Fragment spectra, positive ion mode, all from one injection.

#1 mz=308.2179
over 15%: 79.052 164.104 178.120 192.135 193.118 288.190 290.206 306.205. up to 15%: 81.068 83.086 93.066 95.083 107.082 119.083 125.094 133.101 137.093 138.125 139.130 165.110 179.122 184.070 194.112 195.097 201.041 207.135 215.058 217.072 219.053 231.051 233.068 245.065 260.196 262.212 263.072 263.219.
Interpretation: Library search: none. No confident formula. Mass differences fit H2O to 290.206, CH2O2 to 262.212. By mass alone: 83.086 C6H11+. Retention 6.3 min.

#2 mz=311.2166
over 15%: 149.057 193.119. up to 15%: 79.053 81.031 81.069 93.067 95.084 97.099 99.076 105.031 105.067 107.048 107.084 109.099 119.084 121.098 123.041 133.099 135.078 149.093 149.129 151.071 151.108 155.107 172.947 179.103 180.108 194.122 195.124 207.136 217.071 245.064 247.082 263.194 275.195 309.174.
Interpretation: Tentative composition C18H29O4+. The selected precursor is its M+2 isotope peak. Retention 6.3 min.

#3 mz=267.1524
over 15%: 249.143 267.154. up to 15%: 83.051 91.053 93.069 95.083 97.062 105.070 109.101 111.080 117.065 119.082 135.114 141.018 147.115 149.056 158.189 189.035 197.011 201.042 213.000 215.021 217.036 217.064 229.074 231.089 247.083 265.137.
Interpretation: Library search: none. No confident formula. Mass differences fit H2O to 249.143. By mass alone: 83.051 C5H7O+. Retention 6.2 min.

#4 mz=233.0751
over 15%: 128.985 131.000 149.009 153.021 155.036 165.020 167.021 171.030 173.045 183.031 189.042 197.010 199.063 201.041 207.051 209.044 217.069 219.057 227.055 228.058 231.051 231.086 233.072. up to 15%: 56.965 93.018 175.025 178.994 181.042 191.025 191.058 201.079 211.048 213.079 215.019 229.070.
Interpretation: Reads as calcium adduct ion (CaC8H19NO2S+). A better scan would help confirm this. Retention 6.1 min.

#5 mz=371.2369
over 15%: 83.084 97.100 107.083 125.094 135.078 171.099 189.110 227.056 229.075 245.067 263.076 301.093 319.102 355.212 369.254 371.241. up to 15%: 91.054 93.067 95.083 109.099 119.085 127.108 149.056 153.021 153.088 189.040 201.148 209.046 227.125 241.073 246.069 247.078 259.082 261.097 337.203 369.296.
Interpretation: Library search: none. No confident formula. By mass alone: 97.100 C7H13+, 83.084 C6H11+. Retention 6.1 min.

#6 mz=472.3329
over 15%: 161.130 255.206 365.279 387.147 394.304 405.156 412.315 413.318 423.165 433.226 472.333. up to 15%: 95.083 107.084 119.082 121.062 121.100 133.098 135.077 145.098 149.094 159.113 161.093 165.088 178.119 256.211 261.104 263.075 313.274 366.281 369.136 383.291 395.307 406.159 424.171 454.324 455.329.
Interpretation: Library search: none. No confident formula. Mass differences fit H2O to 454.324, C2H4O2 to 412.315. Retention 6.4 min.

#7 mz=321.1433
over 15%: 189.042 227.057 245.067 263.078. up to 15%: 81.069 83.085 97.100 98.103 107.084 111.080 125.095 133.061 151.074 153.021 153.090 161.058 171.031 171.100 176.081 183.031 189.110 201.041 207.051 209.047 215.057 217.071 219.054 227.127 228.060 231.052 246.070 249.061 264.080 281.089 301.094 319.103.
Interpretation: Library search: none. Ranked ion formulas (unconfirmed): C16H21N2O5+ (79% of fragment height). By mass alone: 97.100 C7H13+. Retention 5.8 min.

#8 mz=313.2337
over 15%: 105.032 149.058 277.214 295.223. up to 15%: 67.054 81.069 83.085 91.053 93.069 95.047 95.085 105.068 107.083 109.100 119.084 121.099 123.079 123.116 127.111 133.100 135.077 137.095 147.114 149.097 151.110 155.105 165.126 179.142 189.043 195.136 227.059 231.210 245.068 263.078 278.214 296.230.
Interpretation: The ion is C18H33O4+. A better scan would help confirm this. Retention 5.9 min.

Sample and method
Sample origin: Homo sapiens
Acquired on: impact
Run details: material: Urine; method: C18 RP-UHPLC, positive mode, Bruker Maxis Impact
Data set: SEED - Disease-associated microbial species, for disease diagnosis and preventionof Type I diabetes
